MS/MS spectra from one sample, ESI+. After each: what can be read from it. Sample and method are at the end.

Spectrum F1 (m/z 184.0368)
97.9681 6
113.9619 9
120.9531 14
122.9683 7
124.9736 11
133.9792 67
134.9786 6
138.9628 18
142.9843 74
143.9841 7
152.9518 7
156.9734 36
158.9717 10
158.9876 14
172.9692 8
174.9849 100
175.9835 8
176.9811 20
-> Reads as inorganic or metal-containing ion. Confidence 0.65. Elutes at 2.6 min.

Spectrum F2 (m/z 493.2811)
112.1129 5
119.0497 3 C8H7O+
155.1176 15 C8H15N2O+
212.1772 5
214.1925 7
229.2006 15 C11H25N4O+
251.0686 18
252.0724 5
265.0855 64 C17H13O3+
266.0907 12
322.1419 4 C20H20NO3+
348.1636 4
419.1962 5 C25H27N2O4+ (C3H10N2 lost)
450.2385 5 C26H32N3O4+ (C2H5N lost)
464.2550 14 C27H34N3O4+ (CH3N lost)
465.2570 5
476.2554 4 C28H34N3O4+ (NH3 lost)
493.2817 100 C28H37N4O4+ (precursor)
-> Tentatively O=C1C2c3cc(ccc3OC2c2ccc(O)cc2)C2CC(O)=NCCCN1CCCCNCCCN2 or a related isomer (C28H36N4O4, [M+H]+). Confidence 0.51. Elutes at 3.0 min.
Structure candidates for C28H36N4O4 [M+H]+, most likely first: 0.35 O=C1C2c3cc(ccc3OC2c2ccc(O)cc2)C2CC(O)=NCCCN1CCCCNCCCN2 | 0.12 O=C1CC2NCCCNCCCCN(CCCN1)C(=O)C=Cc1ccc(O)c(c1)Oc1ccc2cc1 | 0.11 O=C1CC2NCCCNCCCCN(CCCN1)C(=O)C1c3c(cccc32)OC1c1ccc(O)cc1 | 0.06 O=C1CC2NCCCCNCCCN(CCCN1)C(=O)C1c3cc2ccc3OC1c1ccc(O)cc1 | 0.36 other

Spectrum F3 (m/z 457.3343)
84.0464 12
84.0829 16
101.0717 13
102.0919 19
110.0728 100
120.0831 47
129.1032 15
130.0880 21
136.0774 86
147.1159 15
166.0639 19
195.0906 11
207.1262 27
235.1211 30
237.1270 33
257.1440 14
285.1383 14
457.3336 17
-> Unknown. Elutes at 3.2 min.

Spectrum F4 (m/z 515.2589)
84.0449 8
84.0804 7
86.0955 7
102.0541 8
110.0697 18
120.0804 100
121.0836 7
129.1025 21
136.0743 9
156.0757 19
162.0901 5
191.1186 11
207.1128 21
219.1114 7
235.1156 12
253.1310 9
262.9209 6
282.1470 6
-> No annotation. Elutes at 3.4 min.

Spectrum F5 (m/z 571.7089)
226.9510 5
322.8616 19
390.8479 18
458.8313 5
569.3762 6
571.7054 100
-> Reads as inorganic or metal-containing ion. Confidence 0.65. Elutes at 9.2 min.

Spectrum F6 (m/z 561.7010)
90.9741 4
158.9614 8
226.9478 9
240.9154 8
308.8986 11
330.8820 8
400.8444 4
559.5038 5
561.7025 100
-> Reads as inorganic or metal-containing ion. Confidence 0.65. Elutes at 9.5 min.

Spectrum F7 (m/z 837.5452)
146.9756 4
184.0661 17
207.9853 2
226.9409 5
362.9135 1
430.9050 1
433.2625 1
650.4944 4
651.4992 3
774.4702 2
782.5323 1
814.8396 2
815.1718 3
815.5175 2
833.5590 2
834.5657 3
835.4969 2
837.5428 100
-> Tentative composition C46H79NO10P+. The selected precursor is its M+1 isotope peak. Elutes at 9.7 min.

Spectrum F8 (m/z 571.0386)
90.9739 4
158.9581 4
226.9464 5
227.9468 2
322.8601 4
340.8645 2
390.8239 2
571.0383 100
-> Reads as inorganic or metal-containing ion. Confidence 0.65. Elutes at 10.0 min.

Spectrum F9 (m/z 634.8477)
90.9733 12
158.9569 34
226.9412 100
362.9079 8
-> Reads as inorganic or metal-containing ion. Confidence 0.65. Elutes at 10.7 min.

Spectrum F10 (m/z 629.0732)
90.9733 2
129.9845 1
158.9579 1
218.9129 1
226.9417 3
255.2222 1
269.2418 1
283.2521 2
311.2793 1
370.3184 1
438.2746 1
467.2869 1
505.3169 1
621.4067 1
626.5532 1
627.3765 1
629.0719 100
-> Reads as inorganic or metal-containing ion. Confidence 0.80. Elutes at 10.7 min.

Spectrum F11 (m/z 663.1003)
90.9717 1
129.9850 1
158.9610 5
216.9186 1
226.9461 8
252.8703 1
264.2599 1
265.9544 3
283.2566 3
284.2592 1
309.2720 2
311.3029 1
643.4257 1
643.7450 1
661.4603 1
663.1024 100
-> Reads as inorganic or metal-containing ion. Confidence 0.80. Elutes at 10.9 min.

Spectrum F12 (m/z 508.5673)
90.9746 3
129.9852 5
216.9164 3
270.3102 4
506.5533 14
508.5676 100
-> Reads as inorganic or metal-containing ion. Confidence 0.65. Elutes at 10.9 min.

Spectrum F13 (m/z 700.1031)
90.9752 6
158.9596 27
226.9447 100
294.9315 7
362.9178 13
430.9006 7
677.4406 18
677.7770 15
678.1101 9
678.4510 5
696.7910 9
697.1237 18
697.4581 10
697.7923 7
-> Tentative formulas, best first: C24H28ClFN3O18+ 1.00. The first would be C24H27ClFN3O18 as [M+H]+. Elutes at 10.9 min.

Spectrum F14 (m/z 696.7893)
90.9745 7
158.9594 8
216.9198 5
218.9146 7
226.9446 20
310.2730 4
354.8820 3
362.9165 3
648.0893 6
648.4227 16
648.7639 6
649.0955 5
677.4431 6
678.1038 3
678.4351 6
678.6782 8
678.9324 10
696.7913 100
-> Reads as inorganic or metal-containing ion. Confidence 0.65. Elutes at 11.0 min.

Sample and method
Sample origin: Mus musculus
Instrument: impact
Preparation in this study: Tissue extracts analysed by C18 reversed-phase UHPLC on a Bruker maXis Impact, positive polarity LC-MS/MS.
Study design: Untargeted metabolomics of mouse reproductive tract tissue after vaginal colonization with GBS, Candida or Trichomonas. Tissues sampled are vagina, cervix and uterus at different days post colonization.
Treatment: Candida colonization
Material: vagina
Method: C18 RP-UHPLC positive maXis Impact
